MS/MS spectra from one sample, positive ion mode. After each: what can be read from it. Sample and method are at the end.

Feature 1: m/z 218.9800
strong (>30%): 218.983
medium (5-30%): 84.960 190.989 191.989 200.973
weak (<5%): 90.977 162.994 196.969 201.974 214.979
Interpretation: Likely iron adduct ion: FeC9H9NS+. Confidence 0.91. tR 0.2 min.

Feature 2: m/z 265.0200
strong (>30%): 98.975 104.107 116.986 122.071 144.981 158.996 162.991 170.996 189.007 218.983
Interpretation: Likely calcium adduct ion: CaC5H14O8Na+. This scan alone may not settle the call. Confidence 0.73. tR 0.2 min.

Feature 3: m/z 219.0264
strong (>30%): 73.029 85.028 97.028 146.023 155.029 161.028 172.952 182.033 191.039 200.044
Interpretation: Small ions: 85.028 C4H5O2+, 73.029 C3H5O2+. tR 0.3 min.

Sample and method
Source: Homo sapiens
Acquired on: Q Exactive
Preparation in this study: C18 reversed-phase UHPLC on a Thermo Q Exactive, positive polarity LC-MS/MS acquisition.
Material: feces
Method: C18 RP-UHPLC, positive mode, Q Exactive
Project: ONR HumanStudy
MassIVE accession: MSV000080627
